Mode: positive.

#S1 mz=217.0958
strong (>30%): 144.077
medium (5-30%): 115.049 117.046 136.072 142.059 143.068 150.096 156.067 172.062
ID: Tentative composition C12H13N2O2+. Much of the strong signal is not assigned to this ion. It comes off at 1.5 min.

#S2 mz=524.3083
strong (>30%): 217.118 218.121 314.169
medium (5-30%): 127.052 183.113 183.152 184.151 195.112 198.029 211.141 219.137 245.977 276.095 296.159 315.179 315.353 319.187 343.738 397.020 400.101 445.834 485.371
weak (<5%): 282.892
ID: Tentative composition C25H42N5O7+. The call may need more than this one scan. It comes off at 2.5 min.

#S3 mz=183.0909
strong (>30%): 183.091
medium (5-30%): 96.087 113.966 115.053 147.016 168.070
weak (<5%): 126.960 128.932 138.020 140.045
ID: [M+H]+ of C12H10N2; best candidate, uncertain: Harman, Cc1nccc2c1[nH]c1ccccc12. It comes off at 2.8 min.

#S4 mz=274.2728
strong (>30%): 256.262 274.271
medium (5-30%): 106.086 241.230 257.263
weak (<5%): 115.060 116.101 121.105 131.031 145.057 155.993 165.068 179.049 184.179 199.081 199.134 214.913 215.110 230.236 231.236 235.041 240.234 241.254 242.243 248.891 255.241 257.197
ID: Precursor loses H2O to 256.262. Tentative composition C16H36NO2+. It comes off at 4.9 min.

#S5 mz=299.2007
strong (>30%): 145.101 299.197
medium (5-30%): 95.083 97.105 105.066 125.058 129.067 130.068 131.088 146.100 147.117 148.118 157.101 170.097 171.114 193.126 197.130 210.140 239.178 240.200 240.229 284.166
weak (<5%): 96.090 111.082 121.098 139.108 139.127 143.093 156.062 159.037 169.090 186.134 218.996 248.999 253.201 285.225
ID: Low-mass fragments fit 157.101 C12H13+, 147.117 C11H15+, 145.101 C11H13+. Tentative formulas, best first: C20H27O2+ (score 0.37, explains 39%). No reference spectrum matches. It comes off at 5.1 min.

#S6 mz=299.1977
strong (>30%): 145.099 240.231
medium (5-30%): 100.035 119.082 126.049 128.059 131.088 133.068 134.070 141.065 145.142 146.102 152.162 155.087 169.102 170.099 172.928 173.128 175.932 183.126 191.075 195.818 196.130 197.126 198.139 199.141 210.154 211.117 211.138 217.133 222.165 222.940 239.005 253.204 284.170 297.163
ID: The ion is C20H27O2+. A better scan would help confirm this. Much of the strong signal is not assigned to this ion. It comes off at 5.2 min.

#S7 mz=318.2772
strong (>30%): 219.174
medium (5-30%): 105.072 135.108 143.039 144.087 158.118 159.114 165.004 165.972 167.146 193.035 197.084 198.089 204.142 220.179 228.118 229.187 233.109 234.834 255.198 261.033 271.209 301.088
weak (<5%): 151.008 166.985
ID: Tentative composition C21H36NO+. It comes off at 5.3 min.

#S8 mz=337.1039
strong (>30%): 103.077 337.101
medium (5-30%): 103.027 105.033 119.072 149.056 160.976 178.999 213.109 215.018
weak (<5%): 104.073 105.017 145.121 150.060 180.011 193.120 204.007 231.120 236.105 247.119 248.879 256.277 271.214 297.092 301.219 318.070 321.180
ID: The ion is C18H18NaO5+. Another ion of the same compound would help confirm this. It comes off at 5.6 min.

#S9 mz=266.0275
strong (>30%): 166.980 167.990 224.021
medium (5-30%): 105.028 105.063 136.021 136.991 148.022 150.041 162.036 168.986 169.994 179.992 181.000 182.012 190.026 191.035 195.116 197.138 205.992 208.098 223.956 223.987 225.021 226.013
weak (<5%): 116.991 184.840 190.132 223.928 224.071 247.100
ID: Tentative composition C12H12NO2S2+. The call may need more than this one scan. It comes off at 5.7 min.
Candidates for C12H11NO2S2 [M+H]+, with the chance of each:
- 3-(1,3-Benzothiazol-2-ylthio)pentane-2,4-dione, CC(=O)C(Sc1nc2ccccc2s1)C(C)=O: 45%
- none of these: 55%

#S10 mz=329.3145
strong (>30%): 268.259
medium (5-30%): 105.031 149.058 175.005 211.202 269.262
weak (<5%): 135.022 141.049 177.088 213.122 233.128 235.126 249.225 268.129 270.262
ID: Tentative composition C19H41N2O2+. A better scan would help confirm this. Much of the strong signal is not assigned to this ion. It comes off at 5.7 min.

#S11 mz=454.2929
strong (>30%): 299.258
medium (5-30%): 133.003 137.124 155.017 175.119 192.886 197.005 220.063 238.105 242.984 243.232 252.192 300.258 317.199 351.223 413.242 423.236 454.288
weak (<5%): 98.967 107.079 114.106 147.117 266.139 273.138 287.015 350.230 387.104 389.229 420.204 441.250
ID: Assigned ions: 350.230 C20H32NO4+, 299.258 C18H35O3+, 243.232 C15H31O2+. Tentative composition C21H45NO7P+. It comes off at 5.7 min.

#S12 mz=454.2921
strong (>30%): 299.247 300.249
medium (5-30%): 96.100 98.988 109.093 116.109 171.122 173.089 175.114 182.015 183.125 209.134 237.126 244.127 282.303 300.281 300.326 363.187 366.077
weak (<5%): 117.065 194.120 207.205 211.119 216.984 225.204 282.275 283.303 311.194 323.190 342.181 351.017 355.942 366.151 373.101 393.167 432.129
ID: Tentatively the lipid LPE 16:0 (C21H44NO7P, [M+H]+). A better scan would help confirm this. It comes off at 5.7 min.

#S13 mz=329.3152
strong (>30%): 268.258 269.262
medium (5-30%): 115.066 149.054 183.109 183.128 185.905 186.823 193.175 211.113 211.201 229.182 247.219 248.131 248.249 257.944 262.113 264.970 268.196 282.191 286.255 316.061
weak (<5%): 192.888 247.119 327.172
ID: Tentative composition C19H41N2O2+. A better scan would help confirm this. Much of the strong signal is not assigned to this ion. It comes off at 5.7 min.

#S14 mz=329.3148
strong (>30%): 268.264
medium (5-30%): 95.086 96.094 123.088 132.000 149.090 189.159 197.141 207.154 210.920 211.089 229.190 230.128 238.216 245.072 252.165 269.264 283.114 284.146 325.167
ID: Tentative composition C19H41N2O2+. A better scan would help confirm this. It comes off at 5.7 min.
Candidates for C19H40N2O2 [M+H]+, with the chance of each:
- N,N-dimethyl-3-(tetradecanoylamino)propan-1-amine oxide, CCCCCCCCCCCCCC(=O)NCCC[N+](C)(C)[O-]: 13%
- none of these: 87%

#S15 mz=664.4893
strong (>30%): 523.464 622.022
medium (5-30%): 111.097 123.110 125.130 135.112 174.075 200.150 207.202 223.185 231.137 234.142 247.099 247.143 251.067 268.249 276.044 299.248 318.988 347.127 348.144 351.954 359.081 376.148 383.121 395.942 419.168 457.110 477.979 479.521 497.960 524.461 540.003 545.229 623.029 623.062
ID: Tentative composition C35H71NO8P+. Much of the strong signal is not assigned to this ion. It comes off at 6.0 min.

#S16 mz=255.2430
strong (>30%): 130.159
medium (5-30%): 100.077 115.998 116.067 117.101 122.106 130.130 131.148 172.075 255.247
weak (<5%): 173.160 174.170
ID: Ion C15H31N2O+, likely [M+H]+ of C15H30N2O; structure open. A better scan would help confirm this. It comes off at 6.1 min.
Candidates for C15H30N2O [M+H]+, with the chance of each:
- 1,1-dibutyl-3-cyclohexylurea, CCCCN(CCCC)C(=O)NC1CCCCC1: 11%
- 3-cyclohexyl-1,1-bis(2-methylpropyl)urea, CC(C)CN(CC(C)C)C(=O)NC1CCCCC1: 5%
- none of these: 84%

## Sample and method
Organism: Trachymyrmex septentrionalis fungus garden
Mass spectrometer: maXis
Method: C18 UHPLC, maXis Q-TOF ESI
Material: fungus garden
Extract: DCM:MeOH 2:1
Dataset: 20180213 NSF FGA metadata MassIVE
MassIVE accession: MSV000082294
